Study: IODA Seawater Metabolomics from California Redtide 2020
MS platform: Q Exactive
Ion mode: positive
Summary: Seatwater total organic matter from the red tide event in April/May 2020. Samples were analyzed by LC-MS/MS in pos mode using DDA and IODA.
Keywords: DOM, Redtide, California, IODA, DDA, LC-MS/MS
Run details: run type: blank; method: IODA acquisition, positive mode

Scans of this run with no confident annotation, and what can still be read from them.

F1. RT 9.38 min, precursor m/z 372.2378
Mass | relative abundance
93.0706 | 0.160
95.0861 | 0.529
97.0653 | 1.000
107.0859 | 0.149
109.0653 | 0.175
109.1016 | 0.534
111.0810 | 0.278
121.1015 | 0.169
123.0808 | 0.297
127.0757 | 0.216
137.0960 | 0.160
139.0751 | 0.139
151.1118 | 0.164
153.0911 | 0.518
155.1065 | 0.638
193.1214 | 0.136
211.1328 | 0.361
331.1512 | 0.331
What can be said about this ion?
Likely formula C19H30O6 ([M+NH4]+, ion C19H34NO6+).
Peaks: 93.0706 C7H9+ | 95.0861 C7H11+ | 97.0653 C6H9O+ | 107.0859 C8H11+ | 109.0653 C7H9O+ | 109.1016 C8H13+ | 111.0810 C7H11O+ | 127.0757 C7H11O2+ | 139.0751 C8H11O2+ | 151.1118 C10H15O+ | 153.0911 C9H13O2+ | 155.1065 C9H15O2+ | 211.1328 C12H19O3+

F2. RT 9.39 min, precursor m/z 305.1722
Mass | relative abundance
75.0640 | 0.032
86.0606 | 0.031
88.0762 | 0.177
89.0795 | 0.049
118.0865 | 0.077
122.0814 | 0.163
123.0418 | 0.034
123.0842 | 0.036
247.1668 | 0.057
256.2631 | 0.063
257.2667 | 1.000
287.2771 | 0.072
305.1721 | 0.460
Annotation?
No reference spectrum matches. No formula scored well. Low-mass fragments fit 122.0814 C4H12NO3+, 118.0865 C5H12NO2+, 88.0762 C4H10NO+.

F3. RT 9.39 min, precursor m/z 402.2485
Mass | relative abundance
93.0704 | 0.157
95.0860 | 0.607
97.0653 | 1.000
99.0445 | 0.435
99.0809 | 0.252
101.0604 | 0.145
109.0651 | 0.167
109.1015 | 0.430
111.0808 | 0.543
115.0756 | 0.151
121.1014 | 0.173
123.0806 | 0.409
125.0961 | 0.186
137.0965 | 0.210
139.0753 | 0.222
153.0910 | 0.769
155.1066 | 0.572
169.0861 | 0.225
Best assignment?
Ion formula probably C20H36NO7+.
Peaks: 93.0704 C7H9+ | 95.0860 C7H11+ | 97.0653 C6H9O+ | 99.0445 C5H7O2+ | 99.0809 C6H11O+ | 101.0604 C5H9O2+ | 109.0651 C7H9O+ | 109.1015 C8H13+ | 111.0808 C7H11O+ | 115.0756 C6H11O2+ | 125.0961 C8H13O+ | 139.0753 C8H11O2+ | 153.0910 C9H13O2+ | 155.1066 C9H15O2+ | 169.0861 C9H13O3+

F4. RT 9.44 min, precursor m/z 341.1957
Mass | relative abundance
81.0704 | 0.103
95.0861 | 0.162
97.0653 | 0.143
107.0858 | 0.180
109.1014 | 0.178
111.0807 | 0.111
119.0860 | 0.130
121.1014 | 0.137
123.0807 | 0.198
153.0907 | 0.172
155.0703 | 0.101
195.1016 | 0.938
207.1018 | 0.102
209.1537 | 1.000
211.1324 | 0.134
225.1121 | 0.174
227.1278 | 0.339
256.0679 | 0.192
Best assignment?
Likely formula C18H28O6 ([M+H]+, ion C18H29O6+).
Peaks: 81.0704 C6H9+ | 95.0861 C7H11+ | 97.0653 C6H9O+ | 107.0858 C8H11+ | 109.1014 C8H13+ | 111.0807 C7H11O+ | 119.0860 C9H11+ | 153.0907 C9H13O2+ | 155.0703 C8H11O3+ | 195.1016 C11H15O3+ | 207.1018 C12H15O3+ | 209.1537 C13H21O2+ | 211.1324 C12H19O3+ | 225.1121 C12H17O4+ | 227.1278 C12H19O4+

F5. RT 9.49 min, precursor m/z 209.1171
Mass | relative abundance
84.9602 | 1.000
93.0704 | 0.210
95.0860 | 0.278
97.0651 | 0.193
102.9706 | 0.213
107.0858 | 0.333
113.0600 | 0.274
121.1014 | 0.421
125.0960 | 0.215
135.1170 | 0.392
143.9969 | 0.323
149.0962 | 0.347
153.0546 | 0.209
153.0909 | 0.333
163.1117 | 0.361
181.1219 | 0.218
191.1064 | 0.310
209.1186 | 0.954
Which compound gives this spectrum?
Ion formula C12H17O3+; adduct and structure open.
Peaks: 93.0704 C7H9+ | 95.0860 C7H11+ | 97.0651 C6H9O+ | 107.0858 C8H11+ | 113.0600 C6H9O2+ loss of C6H8O | 125.0960 C8H13O+ loss of C4H4O2 | 135.1170 C10H15+ loss of C2H2O3 | 149.0962 C10H13O+ loss of C2H4O2 | 153.0546 C8H9O3+ loss of C4H8 | 153.0909 C9H13O2+ loss of C3H4O | 163.1117 C11H15O+ loss of CH2O2 | 181.1219 C11H17O2+ loss of CO | 191.1064 C12H15O2+ loss of H2O | 209.1186 C12H17O3+ precursor

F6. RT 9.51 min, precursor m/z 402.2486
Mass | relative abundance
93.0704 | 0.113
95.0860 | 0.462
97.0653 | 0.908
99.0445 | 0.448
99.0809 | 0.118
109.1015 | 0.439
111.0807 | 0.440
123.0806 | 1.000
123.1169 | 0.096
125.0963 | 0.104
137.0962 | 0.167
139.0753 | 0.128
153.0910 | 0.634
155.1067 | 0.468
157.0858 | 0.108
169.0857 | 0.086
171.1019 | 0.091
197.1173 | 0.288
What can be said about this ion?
Ion formula probably C20H36NO7+.
Peaks: 93.0704 C7H9+ | 95.0860 C7H11+ | 97.0653 C6H9O+ | 99.0445 C5H7O2+ | 99.0809 C6H11O+ | 109.1015 C8H13+ | 111.0807 C7H11O+ | 123.1169 C9H15+ | 125.0963 C8H13O+ | 139.0753 C8H11O2+ | 153.0910 C9H13O2+ | 155.1067 C9H15O2+ | 157.0858 C8H13O3+ | 169.0857 C9H13O3+ | 171.1019 C9H15O3+ | 197.1173 C11H17O3+

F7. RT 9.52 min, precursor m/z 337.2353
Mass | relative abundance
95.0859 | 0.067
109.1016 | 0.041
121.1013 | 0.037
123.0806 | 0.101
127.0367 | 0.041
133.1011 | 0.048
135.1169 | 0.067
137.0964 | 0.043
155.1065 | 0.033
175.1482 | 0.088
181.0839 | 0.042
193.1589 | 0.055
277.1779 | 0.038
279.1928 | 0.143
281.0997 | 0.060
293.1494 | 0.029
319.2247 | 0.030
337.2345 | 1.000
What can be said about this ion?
Likely formula C18H34O4 ([M+Na]+, ion C18H34NaO4+).
Peaks: 95.0859 C7H11+ | 109.1016 C8H13+ | 127.0367 C4H8NaO3+ | 133.1011 C10H13+ | 135.1169 C10H15+ | 155.1065 C9H15O2+ | 175.1482 C13H19+ | 181.0839 C8H14NaO3+ | 193.1589 C13H21O+ | 277.1779 C15H26NaO3+ loss of C3H8O | 279.1928 C15H28NaO3+ loss of C3H6O | 319.2247 C18H32NaO3+ loss of H2O | 337.2345 C18H34NaO4+ precursor

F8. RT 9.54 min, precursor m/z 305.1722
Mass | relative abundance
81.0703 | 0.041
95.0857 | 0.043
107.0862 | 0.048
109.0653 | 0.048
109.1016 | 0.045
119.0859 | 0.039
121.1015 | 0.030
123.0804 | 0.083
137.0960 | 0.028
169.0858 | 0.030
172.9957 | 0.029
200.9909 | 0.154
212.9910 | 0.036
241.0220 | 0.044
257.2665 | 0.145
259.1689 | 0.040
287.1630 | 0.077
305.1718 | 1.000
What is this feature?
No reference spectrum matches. No formula scored well. Mass differences fit H2O to 287.1630, CH2O2 to 259.1689. Low-mass fragments fit 119.0859 C9H11+, 109.1016 C8H13+, 107.0862 C8H11+, 95.0857 C7H11+, 81.0703 C6H9+.

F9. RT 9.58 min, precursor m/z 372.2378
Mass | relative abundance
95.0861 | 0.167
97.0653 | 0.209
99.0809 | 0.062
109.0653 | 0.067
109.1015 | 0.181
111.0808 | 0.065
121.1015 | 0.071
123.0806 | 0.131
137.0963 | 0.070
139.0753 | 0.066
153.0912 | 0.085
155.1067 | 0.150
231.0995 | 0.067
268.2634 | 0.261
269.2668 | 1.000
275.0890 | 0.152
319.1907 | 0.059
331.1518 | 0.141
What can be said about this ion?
Ion formula probably C19H34NO6+. Much of the strong signal is not assigned to this ion.

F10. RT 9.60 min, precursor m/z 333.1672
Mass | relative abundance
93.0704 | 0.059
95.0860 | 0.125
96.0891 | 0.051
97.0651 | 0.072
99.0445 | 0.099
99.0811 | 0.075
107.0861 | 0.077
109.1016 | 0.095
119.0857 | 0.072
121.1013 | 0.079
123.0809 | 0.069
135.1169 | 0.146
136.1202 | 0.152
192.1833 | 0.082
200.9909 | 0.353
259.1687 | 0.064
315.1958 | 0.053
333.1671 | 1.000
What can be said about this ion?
Likely formula C17H26O5 ([M+Na]+, ion C17H26NaO5+).
Peaks: 93.0704 C7H9+ | 95.0860 C7H11+ | 97.0651 C6H9O+ | 99.0445 C5H7O2+ | 99.0811 C6H11O+ | 107.0861 C8H11+ | 109.1016 C8H13+ | 119.0857 C9H11+ | 135.1169 C10H15+ | 259.1687 C15H24NaO2+ loss of C2H2O3 | 333.1671 C17H26NaO5+ precursor

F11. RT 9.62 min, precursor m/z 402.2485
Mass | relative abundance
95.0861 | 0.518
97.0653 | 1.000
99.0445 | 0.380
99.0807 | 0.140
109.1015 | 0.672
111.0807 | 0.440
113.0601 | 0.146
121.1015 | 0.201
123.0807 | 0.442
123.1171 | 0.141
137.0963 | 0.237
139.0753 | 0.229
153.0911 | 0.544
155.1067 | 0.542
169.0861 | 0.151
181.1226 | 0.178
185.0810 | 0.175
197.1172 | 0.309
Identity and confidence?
Ion formula probably C20H36NO7+.
Peaks: 95.0861 C7H11+ | 97.0653 C6H9O+ | 99.0445 C5H7O2+ | 99.0807 C6H11O+ | 109.1015 C8H13+ | 111.0807 C7H11O+ | 113.0601 C6H9O2+ | 123.1171 C9H15+ | 139.0753 C8H11O2+ | 153.0911 C9H13O2+ | 155.1067 C9H15O2+ | 169.0861 C9H13O3+ | 181.1226 C11H17O2+ | 185.0810 C9H13O4+ | 197.1172 C11H17O3+

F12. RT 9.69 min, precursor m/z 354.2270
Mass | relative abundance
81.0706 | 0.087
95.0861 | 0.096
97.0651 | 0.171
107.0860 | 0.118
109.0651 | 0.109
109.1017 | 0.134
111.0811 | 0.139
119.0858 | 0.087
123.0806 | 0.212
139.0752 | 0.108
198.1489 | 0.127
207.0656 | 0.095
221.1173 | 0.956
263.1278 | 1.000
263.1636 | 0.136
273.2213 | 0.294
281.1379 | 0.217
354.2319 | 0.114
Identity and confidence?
Ion formula probably C19H32NO5+.
Peaks: 81.0706 C6H9+ | 95.0861 C7H11+ | 97.0651 C6H9O+ | 107.0860 C8H11+ | 109.0651 C7H9O+ | 109.1017 C8H13+ | 111.0811 C7H11O+ | 119.0858 C9H11+ | 139.0752 C8H11O2+ | 198.1489 C11H20NO2+ | 221.1173 C13H17O3+ | 263.1636 C16H23O3+ loss of C3H9NO2 | 281.1379 C15H21O5+ loss of C4H11N | 354.2319 C19H32NO5+ precursor

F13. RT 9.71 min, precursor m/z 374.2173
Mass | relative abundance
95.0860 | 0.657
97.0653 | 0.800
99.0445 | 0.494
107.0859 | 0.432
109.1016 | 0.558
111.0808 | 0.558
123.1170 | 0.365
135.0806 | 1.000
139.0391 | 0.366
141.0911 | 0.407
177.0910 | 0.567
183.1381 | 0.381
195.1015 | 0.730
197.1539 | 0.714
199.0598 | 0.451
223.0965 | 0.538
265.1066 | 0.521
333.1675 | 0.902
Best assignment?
Likely formula C18H28O7 ([M+NH4]+, ion C18H32NO7+).
Peaks: 95.0860 C7H11+ | 97.0653 C6H9O+ | 99.0445 C5H7O2+ | 107.0859 C8H11+ | 109.1016 C8H13+ | 111.0808 C7H11O+ | 123.1170 C9H15+ | 135.0806 C9H11O+ | 139.0391 C7H7O3+ | 141.0911 C8H13O2+ | 177.0910 C11H13O2+ | 183.1381 C11H19O2+ | 195.1015 C11H15O3+ | 197.1539 C12H21O2+ | 199.0598 C9H11O5+

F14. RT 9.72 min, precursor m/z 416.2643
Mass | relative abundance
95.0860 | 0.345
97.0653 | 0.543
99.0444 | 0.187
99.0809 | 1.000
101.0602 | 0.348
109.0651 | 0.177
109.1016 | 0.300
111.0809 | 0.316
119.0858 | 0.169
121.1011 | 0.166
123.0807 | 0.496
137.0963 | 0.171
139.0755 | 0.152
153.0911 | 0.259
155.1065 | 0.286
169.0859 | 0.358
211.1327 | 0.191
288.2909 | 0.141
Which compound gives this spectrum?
Likely formula C21H34O7 ([M+NH4]+, ion C21H38NO7+).
Peaks: 95.0860 C7H11+ | 97.0653 C6H9O+ | 99.0444 C5H7O2+ | 99.0809 C6H11O+ | 101.0602 C5H9O2+ | 109.0651 C7H9O+ | 109.1016 C8H13+ | 111.0809 C7H11O+ | 119.0858 C9H11+ | 139.0755 C8H11O2+ | 153.0911 C9H13O2+ | 155.1065 C9H15O2+ | 169.0859 C9H13O3+ | 211.1327 C12H19O3+

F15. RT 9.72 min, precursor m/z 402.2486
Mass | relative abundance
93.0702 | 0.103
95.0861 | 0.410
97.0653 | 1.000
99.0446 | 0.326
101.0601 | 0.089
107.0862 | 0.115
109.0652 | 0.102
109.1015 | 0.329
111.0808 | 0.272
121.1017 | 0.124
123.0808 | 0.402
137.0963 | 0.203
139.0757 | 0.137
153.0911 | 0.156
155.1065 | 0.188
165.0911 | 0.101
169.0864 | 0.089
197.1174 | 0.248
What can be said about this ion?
Ion formula probably C20H36NO7+.
Peaks: 93.0702 C7H9+ | 95.0861 C7H11+ | 97.0653 C6H9O+ | 99.0446 C5H7O2+ | 101.0601 C5H9O2+ | 107.0862 C8H11+ | 109.0652 C7H9O+ | 109.1015 C8H13+ | 111.0808 C7H11O+ | 139.0757 C8H11O2+ | 153.0911 C9H13O2+ | 155.1065 C9H15O2+ | 165.0911 C10H13O2+ | 169.0864 C9H13O3+ | 197.1174 C11H17O3+

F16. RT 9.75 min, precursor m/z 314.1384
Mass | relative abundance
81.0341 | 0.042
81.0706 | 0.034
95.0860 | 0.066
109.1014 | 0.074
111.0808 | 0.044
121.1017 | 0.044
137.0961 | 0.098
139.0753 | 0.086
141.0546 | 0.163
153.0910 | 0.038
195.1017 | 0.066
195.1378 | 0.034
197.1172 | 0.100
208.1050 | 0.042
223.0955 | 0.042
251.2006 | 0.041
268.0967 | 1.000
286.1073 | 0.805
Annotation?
[M+H]+ of C18H19NO4, probably Coumarin 314, CCOC(=O)c1cc2cc3c4c(c2oc1=O)CCCN4CCC3.
Peaks: 81.0341 C5H5O+ | 95.0860 C7H11+ | 109.1014 C8H13+ | 111.0808 C7H11O+ | 139.0753 C8H11O2+ | 141.0546 C7H9O3+ | 195.1017 C11H15O3+ | 268.0967 C16H14NO3+ loss of C2H6O | 286.1073 C16H16NO4+ loss of C2H4
Candidates for C18H19NO4 [M+H]+, with the chance of each: 77% Coumarin 314, CCOC(=O)c1cc2cc3c4c(c2oc1=O)CCCN4CCC3 | 23% something else

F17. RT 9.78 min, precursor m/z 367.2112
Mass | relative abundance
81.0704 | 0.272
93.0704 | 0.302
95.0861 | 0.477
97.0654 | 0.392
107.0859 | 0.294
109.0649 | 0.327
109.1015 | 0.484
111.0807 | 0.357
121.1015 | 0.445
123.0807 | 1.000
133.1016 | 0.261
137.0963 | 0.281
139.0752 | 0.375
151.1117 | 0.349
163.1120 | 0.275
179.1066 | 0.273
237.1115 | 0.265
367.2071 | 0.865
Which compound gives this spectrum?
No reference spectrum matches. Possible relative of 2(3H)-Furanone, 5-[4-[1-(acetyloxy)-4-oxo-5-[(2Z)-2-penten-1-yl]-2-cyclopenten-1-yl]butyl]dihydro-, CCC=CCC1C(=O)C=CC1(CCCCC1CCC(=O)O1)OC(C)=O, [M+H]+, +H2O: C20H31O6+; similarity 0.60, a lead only. Candidate ion formulas, none certain: C20H31O6+ (100% of fragment height). Assuming C20H31O6+: main product ions: 237.1115 C13H17O4+, 179.1066 C11H15O2+, 163.1120 C11H15O+, 151.1117 C10H15O+, 139.0752 C8H11O2+, 133.1016 C10H13+, 111.0807 C7H11O+, 109.1015 C8H13+, 109.0649 C7H9O+, 107.0859 C8H11+, 97.0654 C6H9O+, 95.0861 C7H11+, 93.0704 C7H9+, 81.0704 C6H9+.

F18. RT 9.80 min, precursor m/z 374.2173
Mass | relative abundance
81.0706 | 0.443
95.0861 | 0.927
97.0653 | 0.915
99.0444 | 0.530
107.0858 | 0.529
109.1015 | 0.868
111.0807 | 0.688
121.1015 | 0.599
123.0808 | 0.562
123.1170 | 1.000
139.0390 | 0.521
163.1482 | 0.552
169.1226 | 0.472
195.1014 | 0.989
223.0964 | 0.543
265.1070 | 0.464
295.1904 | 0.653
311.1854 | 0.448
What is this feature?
Likely formula C18H28O7 ([M+NH4]+, ion C18H32NO7+).
Peaks: 81.0706 C6H9+ | 95.0861 C7H11+ | 97.0653 C6H9O+ | 99.0444 C5H7O2+ | 107.0858 C8H11+ | 109.1015 C8H13+ | 111.0807 C7H11O+ | 123.1170 C9H15+ | 139.0390 C7H7O3+ | 163.1482 C12H19+ | 169.1226 C10H17O2+ | 195.1014 C11H15O3+ | 295.1904 C17H27O4+ loss of CH5NO3 | 311.1854 C17H27O5+ loss of CH5NO2

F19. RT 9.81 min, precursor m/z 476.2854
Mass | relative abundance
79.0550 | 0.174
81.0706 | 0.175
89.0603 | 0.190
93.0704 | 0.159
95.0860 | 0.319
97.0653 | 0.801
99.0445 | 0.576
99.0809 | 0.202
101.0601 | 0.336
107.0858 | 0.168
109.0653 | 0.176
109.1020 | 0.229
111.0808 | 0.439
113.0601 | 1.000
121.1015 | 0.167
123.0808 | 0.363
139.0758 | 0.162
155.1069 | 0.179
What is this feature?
Ion formula probably C23H42NO9+.
Peaks: 79.0550 C6H7+ | 81.0706 C6H9+ | 89.0603 C4H9O2+ | 93.0704 C7H9+ | 95.0860 C7H11+ | 97.0653 C6H9O+ | 99.0445 C5H7O2+ | 99.0809 C6H11O+ | 101.0601 C5H9O2+ | 107.0858 C8H11+ | 109.0653 C7H9O+ | 109.1020 C8H13+ | 111.0808 C7H11O+ | 113.0601 C6H9O2+ | 139.0758 C8H11O2+ | 155.1069 C9H15O2+

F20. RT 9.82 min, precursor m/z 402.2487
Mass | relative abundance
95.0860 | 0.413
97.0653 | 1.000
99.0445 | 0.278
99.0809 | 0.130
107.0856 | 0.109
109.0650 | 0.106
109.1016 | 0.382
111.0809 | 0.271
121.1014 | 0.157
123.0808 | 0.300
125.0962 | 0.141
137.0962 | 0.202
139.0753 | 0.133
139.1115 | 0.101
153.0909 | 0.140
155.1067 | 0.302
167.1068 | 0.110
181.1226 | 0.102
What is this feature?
Ion formula probably C20H36NO7+.
Peaks: 95.0860 C7H11+ | 97.0653 C6H9O+ | 99.0445 C5H7O2+ | 99.0809 C6H11O+ | 107.0856 C8H11+ | 109.0650 C7H9O+ | 109.1016 C8H13+ | 111.0809 C7H11O+ | 125.0962 C8H13O+ | 139.0753 C8H11O2+ | 139.1115 C9H15O+ | 153.0909 C9H13O2+ | 155.1067 C9H15O2+ | 167.1068 C10H15O2+ | 181.1226 C11H17O2+

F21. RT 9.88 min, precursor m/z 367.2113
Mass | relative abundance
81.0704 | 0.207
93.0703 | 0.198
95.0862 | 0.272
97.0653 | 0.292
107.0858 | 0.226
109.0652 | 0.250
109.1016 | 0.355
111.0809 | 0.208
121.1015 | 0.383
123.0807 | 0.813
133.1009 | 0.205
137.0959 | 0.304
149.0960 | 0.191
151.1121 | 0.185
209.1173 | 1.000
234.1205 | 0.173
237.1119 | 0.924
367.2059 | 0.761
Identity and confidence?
Likely formula C20H30O6 ([M+H]+, ion C20H31O6+).
Peaks: 81.0704 C6H9+ | 93.0703 C7H9+ | 95.0862 C7H11+ | 97.0653 C6H9O+ | 107.0858 C8H11+ | 109.0652 C7H9O+ | 109.1016 C8H13+ | 111.0809 C7H11O+ | 133.1009 C10H13+ | 149.0960 C10H13O+ | 151.1121 C10H15O+ | 209.1173 C12H17O3+ | 237.1119 C13H17O4+

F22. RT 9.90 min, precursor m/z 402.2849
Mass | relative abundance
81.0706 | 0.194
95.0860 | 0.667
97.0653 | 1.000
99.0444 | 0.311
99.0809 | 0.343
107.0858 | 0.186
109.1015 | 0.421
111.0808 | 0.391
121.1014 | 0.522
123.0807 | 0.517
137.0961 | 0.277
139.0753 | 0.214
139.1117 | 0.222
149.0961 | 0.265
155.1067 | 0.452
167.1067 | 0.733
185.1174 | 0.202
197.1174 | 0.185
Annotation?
Likely formula C21H36O6 ([M+NH4]+, ion C21H40NO6+).
Peaks: 81.0706 C6H9+ | 95.0860 C7H11+ | 97.0653 C6H9O+ | 99.0444 C5H7O2+ | 99.0809 C6H11O+ | 107.0858 C8H11+ | 109.1015 C8H13+ | 111.0808 C7H11O+ | 139.0753 C8H11O2+ | 139.1117 C9H15O+ | 149.0961 C10H13O+ | 155.1067 C9H15O2+ | 167.1067 C10H15O2+ | 185.1174 C10H17O3+ | 197.1174 C11H17O3+

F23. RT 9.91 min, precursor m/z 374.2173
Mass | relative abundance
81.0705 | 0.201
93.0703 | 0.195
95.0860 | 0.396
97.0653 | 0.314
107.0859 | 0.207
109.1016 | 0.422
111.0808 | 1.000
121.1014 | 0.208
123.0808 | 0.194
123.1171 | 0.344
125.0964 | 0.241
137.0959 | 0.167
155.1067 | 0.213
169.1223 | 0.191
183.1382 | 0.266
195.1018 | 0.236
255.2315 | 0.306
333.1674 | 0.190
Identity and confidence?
Likely formula C18H28O7 ([M+NH4]+, ion C18H32NO7+). A better scan would help confirm this.
Peaks: 81.0705 C6H9+ | 93.0703 C7H9+ | 95.0860 C7H11+ | 97.0653 C6H9O+ | 107.0859 C8H11+ | 109.1016 C8H13+ | 111.0808 C7H11O+ | 123.1171 C9H15+ | 125.0964 C8H13O+ | 155.1067 C9H15O2+ | 169.1223 C10H17O2+ | 183.1382 C11H19O2+ | 195.1018 C11H15O3+ | 255.2315 C16H31O2+

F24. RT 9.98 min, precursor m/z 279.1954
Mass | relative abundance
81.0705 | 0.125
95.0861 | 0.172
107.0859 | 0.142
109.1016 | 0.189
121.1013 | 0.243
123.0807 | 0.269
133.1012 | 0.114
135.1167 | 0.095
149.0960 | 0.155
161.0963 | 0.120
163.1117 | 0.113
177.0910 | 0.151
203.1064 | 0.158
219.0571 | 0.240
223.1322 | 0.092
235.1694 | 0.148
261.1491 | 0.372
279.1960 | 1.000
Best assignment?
Likely formula C17H26O3 ([M+H]+, ion C17H27O3+).
Peaks: 81.0705 C6H9+ | 95.0861 C7H11+ | 107.0859 C8H11+ | 109.1016 C8H13+ | 133.1012 C10H13+ | 135.1167 C10H15+ | 149.0960 C10H13O+ | 161.0963 C11H13O+ | 163.1117 C11H15O+ | 177.0910 C11H13O2+ | 223.1322 C13H19O3+ loss of C4H8 | 235.1694 C15H23O2+ loss of C2H4O | 279.1960 C17H27O3+ precursor

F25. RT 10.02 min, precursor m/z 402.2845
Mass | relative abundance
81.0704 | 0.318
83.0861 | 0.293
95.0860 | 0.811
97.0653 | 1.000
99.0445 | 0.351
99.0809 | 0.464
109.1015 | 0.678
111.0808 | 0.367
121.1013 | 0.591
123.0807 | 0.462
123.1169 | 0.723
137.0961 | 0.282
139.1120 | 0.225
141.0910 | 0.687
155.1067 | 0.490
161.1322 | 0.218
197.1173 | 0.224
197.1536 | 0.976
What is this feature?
Likely formula C21H36O6 ([M+NH4]+, ion C21H40NO6+).
Peaks: 81.0704 C6H9+ | 83.0861 C6H11+ | 95.0860 C7H11+ | 97.0653 C6H9O+ | 99.0445 C5H7O2+ | 99.0809 C6H11O+ | 109.1015 C8H13+ | 111.0808 C7H11O+ | 123.1169 C9H15+ | 139.1120 C9H15O+ | 141.0910 C8H13O2+ | 155.1067 C9H15O2+ | 161.1322 C12H17+ | 197.1173 C11H17O3+ | 197.1536 C12H21O2+
